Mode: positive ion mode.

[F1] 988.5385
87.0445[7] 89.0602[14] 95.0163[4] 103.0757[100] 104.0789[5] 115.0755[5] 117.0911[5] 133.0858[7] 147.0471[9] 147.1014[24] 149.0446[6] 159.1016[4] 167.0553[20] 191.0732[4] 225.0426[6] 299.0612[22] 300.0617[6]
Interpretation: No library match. No confident formula. Low-mass fragments fit 89.0602 C4H9O2+, 87.0445 C4H7O2+. Eluted at 9.1 min.

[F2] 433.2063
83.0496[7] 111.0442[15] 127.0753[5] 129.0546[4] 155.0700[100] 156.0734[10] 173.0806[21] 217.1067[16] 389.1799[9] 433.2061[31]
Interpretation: [M+H]+ of C20H32O10; best candidate, uncertain: 1,4,7,14,17,20-hexaoxacyclohexacosane-8,13,21,26-tetrone, O=C1CCCCC(=O)OCCOCCOC(=O)CCCCC(=O)OCCOCCO1. Class: Carboxylic acids and derivatives. (p = 0.67). Eluted at 9.1 min.
Peak assignments: 83.0496 C5H7O+; 111.0442 C6H7O2+; 127.0753 C7H11O2+; 129.0546 C6H9O3+; 173.0806 C8H13O4+; 217.1067 C10H17O5+; 389.1799 C18H29O9+ (C2H4O lost); 433.2061 C20H33O10+ precursor
Structure candidates for C20H32O10 [M+H]+, most likely first: 1,4,7,14,17,20-hexaoxacyclohexacosane-8,13,21,26-tetrone, O=C1CCCCC(=O)OCCOCCOC(=O)CCCCC(=O)OCCOCCO1: 67%; other: 33%

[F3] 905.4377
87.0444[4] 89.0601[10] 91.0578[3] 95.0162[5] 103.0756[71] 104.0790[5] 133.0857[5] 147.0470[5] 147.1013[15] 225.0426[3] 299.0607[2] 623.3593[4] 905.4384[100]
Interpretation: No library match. No confident formula. Low-mass fragments fit 89.0601 C4H9O2+, 87.0444 C4H7O2+. Eluted at 9.2 min.

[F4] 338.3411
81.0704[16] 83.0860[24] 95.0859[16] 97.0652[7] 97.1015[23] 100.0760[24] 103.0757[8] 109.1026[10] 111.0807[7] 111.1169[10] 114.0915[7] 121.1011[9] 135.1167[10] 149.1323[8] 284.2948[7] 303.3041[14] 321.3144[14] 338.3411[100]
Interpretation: C22H44NO+; most likely C22H43NO as [M+H]+. No structure assigned. Class: Fatty Acyls. (p = 0.97). Eluted at 9.3 min.
Peak assignments: 81.0704 C6H9+; 83.0860 C6H11+; 95.0859 C7H11+; 97.0652 C6H9O+; 97.1015 C7H13+; 100.0760 C5H10NO+; 109.1026 C8H13+; 111.0807 C7H11O+; 111.1169 C8H15+; 114.0915 C6H12NO+; 121.1011 C9H13+; 135.1167 C10H15+; 149.1323 C11H17+; 284.2948 C18H38NO+ (C4H6 lost); 303.3041 C22H39+ (H2O + NH3 lost); 321.3144 C22H41O+ (NH3 lost); 338.3411 C22H44NO+ precursor

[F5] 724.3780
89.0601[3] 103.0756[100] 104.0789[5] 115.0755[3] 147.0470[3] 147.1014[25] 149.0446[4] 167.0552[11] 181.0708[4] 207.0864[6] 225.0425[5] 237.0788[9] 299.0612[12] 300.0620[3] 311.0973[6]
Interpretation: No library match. Ranked ion formulas (unconfirmed): C33H58NO16+ (93% of fragment height). Eluted at 9.3 min.

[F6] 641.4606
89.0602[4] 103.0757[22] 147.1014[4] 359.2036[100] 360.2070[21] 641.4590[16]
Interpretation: Ion formula probably C34H66NaO9+. (p = 0.51). Eluted at 9.3 min.
Peak assignments: 103.0757 C5H11O2+; 147.1014 C7H15O3+; 359.2036 C16H32NaO7+; 641.4590 C34H66NaO9+ precursor

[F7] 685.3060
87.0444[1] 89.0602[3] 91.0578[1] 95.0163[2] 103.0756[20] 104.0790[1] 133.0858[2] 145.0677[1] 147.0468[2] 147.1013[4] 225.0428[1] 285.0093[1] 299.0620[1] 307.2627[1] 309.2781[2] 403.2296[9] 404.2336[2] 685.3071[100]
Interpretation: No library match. No confident formula. Low-mass fragments fit 89.0602 C4H9O2+, 87.0444 C4H7O2+. Commonly read as 89.0602 (polyethylene glycol unit), though other structures fit. Eluted at 9.4 min.

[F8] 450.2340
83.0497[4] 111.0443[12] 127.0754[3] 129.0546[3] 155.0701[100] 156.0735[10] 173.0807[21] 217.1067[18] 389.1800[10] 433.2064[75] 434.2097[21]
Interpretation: [M+NH4]+ of C20H32O10, probably 1,4,7,14,17,20-hexaoxacyclohexacosane-8,13,21,26-tetrone, O=C1CCCCC(=O)OCCOCCOC(=O)CCCCC(=O)OCCOCCO1. Class: Carboxylic acids and derivatives. (p = 0.74). Eluted at 9.7 min.
Peak assignments: 83.0497 C5H7O+; 111.0443 C6H7O2+; 173.0807 C8H13O4+; 217.1067 C10H17O5+; 389.1800 C18H29O9+ (C2H7NO lost); 433.2064 C20H33O10+ (NH3 lost)
Structure candidates for C20H32O10 [M+NH4]+, most likely first: 1,4,7,14,17,20-hexaoxacyclohexacosane-8,13,21,26-tetrone, O=C1CCCCC(=O)OCCOCCOC(=O)CCCCC(=O)OCCOCCO1: 74%; other: 26%

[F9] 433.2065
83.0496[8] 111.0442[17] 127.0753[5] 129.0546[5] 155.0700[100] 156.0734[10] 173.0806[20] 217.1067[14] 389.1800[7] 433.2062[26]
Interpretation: [M+H]+ of C20H32O10; best candidate, uncertain: 1,4,7,14,17,20-hexaoxacyclohexacosane-8,13,21,26-tetrone, O=C1CCCCC(=O)OCCOCCOC(=O)CCCCC(=O)OCCOCCO1. Class: Carboxylic acids and derivatives. (p = 0.67). Eluted at 9.8 min.
Peak assignments: 83.0496 C5H7O+; 111.0442 C6H7O2+; 127.0753 C7H11O2+; 129.0546 C6H9O3+; 173.0806 C8H13O4+; 217.1067 C10H17O5+; 389.1800 C18H29O9+ (C2H4O lost); 433.2062 C20H33O10+ precursor
Structure candidates for C20H32O10 [M+H]+, most likely first: 1,4,7,14,17,20-hexaoxacyclohexacosane-8,13,21,26-tetrone, O=C1CCCCC(=O)OCCOCCOC(=O)CCCCC(=O)OCCOCCO1: 67%; other: 33%

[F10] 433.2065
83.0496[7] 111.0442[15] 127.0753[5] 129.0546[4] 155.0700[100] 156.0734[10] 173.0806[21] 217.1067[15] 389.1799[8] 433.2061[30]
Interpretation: [M+H]+ of C20H32O10; best candidate, uncertain: 1,4,7,14,17,20-hexaoxacyclohexacosane-8,13,21,26-tetrone, O=C1CCCCC(=O)OCCOCCOC(=O)CCCCC(=O)OCCOCCO1. Class: Carboxylic acids and derivatives. (p = 0.67). Eluted at 10.3 min.
Peak assignments: 83.0496 C5H7O+; 111.0442 C6H7O2+; 127.0753 C7H11O2+; 129.0546 C6H9O3+; 173.0806 C8H13O4+; 217.1067 C10H17O5+; 389.1799 C18H29O9+ (C2H4O lost); 433.2061 C20H33O10+ precursor
Structure candidates for C20H32O10 [M+H]+, most likely first: 1,4,7,14,17,20-hexaoxacyclohexacosane-8,13,21,26-tetrone, O=C1CCCCC(=O)OCCOCCOC(=O)CCCCC(=O)OCCOCCO1: 67%; other: 33%

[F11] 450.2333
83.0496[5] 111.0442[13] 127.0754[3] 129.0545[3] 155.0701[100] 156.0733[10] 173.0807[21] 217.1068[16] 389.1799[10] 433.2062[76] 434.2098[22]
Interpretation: [M+NH4]+ of C20H32O10, probably 1,4,7,14,17,20-hexaoxacyclohexacosane-8,13,21,26-tetrone, O=C1CCCCC(=O)OCCOCCOC(=O)CCCCC(=O)OCCOCCO1. Class: Carboxylic acids and derivatives. (p = 0.74). Eluted at 10.4 min.
Peak assignments: 83.0496 C5H7O+; 111.0442 C6H7O2+; 173.0807 C8H13O4+; 217.1068 C10H17O5+; 389.1799 C18H29O9+ (C2H7NO lost); 433.2062 C20H33O10+ (NH3 lost)
Structure candidates for C20H32O10 [M+NH4]+, most likely first: 1,4,7,14,17,20-hexaoxacyclohexacosane-8,13,21,26-tetrone, O=C1CCCCC(=O)OCCOCCOC(=O)CCCCC(=O)OCCOCCO1: 74%; other: 26%

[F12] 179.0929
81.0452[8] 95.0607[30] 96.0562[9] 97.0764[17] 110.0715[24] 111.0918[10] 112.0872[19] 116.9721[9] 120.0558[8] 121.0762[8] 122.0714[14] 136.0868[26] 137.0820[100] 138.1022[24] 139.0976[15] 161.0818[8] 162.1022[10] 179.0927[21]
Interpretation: C8H11N4O+; most likely C8H10N4O as [M+H]+. No structure assigned. (p = 0.83). Eluted at 10.4 min.
Peak assignments: 81.0452 C4H5N2+ (C4H6N2O lost); 95.0607 C5H7N2+ (C3H4N2O lost); 96.0562 C4H6N3+ (C4H5NO lost); 97.0764 C5H9N2+ (C3H2N2O lost); 110.0715 C5H8N3+ (C3H3NO lost); 111.0918 C6H11N2+ (C2N2O lost); 112.0872 C5H10N3+ (C3HNO lost); 120.0558 C6H6N3+ (C2H5NO lost); 121.0762 C7H9N2+ (CH2N2O lost); 122.0714 C6H8N3+ (C2H3NO lost); 136.0868 C7H10N3+ (HNCO lost); 137.0820 C6H9N4+ (C2H2O lost); 161.0818 C8H9N4+ (H2O lost); 179.0927 C8H11N4O+ precursor

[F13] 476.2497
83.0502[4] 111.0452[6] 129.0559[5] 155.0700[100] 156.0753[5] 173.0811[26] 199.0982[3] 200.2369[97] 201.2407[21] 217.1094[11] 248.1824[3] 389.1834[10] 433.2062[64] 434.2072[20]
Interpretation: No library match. Ranked ion formulas (unconfirmed): C22H38NO10+ (80% of fragment height). Eluted at 10.4 min.

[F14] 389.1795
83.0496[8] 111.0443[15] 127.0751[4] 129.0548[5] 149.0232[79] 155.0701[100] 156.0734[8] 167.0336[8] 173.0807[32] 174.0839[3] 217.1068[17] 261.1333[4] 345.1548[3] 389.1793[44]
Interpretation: [M+H]+ of C18H28O9; best candidate, uncertain: 1,4,7,14,17-pentaoxacyclotricosane-8,13,18,23-tetrone, O=C1CCCCC(=O)OCCOC(=O)CCCCC(=O)OCCOCCO1. (p = 0.65). Eluted at 10.5 min.
Peak assignments: 83.0496 C5H7O+; 111.0443 C6H7O2+; 127.0751 C7H11O2+; 129.0548 C6H9O3+; 149.0232 C8H5O3+; 167.0336 C8H7O4+; 173.0807 C8H13O4+; 217.1068 C10H17O5+; 389.1793 C18H29O9+ precursor
Structure candidates for C18H28O9 [M+H]+, most likely first: 1,4,7,14,17-pentaoxacyclotricosane-8,13,18,23-tetrone, O=C1CCCCC(=O)OCCOC(=O)CCCCC(=O)OCCOCCO1: 65%; other: 35%

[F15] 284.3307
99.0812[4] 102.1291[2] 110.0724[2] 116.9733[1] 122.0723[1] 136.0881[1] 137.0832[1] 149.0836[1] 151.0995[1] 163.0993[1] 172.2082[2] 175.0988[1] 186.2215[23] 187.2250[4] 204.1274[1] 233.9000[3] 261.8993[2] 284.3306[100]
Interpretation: Ion formula probably C19H42N+. A better scan would help confirm this. (p = 0.81). Eluted at 10.6 min.
Peak assignments: 102.1291 C6H16N+; 172.2082 C11H26N+; 186.2215 C12H28N+ (C7H14 lost); 284.3306 C19H42N+ precursor

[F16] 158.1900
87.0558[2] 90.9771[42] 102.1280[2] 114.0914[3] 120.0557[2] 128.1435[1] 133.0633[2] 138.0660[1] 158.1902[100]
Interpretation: Reads as inorganic or metal-containing ion. A better scan would help confirm this. (p = 0.75). Eluted at 10.8 min.

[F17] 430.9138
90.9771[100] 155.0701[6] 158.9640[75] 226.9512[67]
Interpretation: Reads as inorganic or metal-containing ion. (p = 0.80). Eluted at 10.8 min.

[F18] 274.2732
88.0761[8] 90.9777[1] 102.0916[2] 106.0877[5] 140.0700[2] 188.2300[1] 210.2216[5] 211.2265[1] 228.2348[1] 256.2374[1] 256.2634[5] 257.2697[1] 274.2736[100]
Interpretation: Ion formula probably C16H36NO2+. A better scan would help confirm this. (p = 0.87). Eluted at 10.8 min.
Peak assignments: 88.0761 C4H10NO+; 102.0916 C5H12NO+; 106.0877 C4H12NO2+; 210.2216 C14H28N+ (C2H8O2 lost); 228.2348 C14H30NO+ (C2H6O lost); 256.2634 C16H34NO+ (H2O lost); 274.2736 C16H36NO2+ precursor
Structure candidates, most likely first: Palmitic acid, CCCCCCCCCCCCCCCC(=O)O as [M+NH4]+: 29%; Lauryldiethanolamine, CCCCCCCCCCCCN(CCO)CCO as [M+H]+: 11%; other: 60%

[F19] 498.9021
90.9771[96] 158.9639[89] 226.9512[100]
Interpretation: Probably not a sample metabolite as such: salt cluster ion, C7H3O10F6Na6+. (p = 0.96). Eluted at 10.8 min.

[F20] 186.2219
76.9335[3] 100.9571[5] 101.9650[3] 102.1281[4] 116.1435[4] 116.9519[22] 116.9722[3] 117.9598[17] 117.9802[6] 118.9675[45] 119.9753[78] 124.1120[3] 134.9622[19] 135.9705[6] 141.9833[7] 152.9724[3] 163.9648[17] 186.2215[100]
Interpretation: Composition C12H28N+; not identified further. May be an in-source fragment. Some main peaks are unassigned, so the spectrum may be mixed. Eluted at 10.8 min.

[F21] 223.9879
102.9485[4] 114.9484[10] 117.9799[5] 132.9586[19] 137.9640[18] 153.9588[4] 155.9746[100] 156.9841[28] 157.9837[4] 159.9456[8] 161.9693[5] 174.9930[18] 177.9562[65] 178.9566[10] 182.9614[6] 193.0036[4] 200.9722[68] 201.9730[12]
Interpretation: Reads as inorganic or metal-containing ion. (p = 0.80). Eluted at 10.9 min.

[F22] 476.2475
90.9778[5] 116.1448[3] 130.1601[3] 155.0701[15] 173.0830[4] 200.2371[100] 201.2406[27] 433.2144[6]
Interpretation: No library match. Ranked ion formulas (unconfirmed): C20H39NNaO10+ (75% of fragment height). Eluted at 10.9 min.

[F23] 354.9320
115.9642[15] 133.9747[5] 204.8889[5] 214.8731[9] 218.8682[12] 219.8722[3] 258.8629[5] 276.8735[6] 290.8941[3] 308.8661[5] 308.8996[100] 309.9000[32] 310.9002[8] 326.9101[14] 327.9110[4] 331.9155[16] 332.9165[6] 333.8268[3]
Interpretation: Reads as inorganic or metal-containing ion. (p = 0.80). Eluted at 10.9 min.

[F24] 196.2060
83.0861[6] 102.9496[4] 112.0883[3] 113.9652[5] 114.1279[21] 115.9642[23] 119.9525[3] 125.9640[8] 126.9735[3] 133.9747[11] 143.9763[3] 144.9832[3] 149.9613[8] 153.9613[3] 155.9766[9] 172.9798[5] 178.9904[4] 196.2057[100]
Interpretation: Ion formula probably C13H26N+. Eluted at 10.9 min.

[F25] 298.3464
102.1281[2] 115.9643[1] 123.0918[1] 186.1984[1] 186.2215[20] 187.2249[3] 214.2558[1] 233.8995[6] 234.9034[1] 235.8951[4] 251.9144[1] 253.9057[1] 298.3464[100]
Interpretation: Ion formula probably C20H44N+. (p = 0.84). Eluted at 10.9 min.
Peak assignments: 102.1281 C6H16N+; 186.2215 C12H28N+; 298.3464 C20H44N+ precursor

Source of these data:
Organism or sample type: Homo sapiens
MS platform: Q Exactive
Study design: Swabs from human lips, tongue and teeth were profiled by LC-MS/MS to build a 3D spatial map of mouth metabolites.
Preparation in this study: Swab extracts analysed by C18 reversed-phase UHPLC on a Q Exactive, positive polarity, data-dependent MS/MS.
Method: C18 RP-UHPLC, Q Exactive, positive mode
Material: mouth swab
Dataset: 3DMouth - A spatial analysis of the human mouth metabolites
Keywords: Human, Swab, Mouth, Teeth
Repository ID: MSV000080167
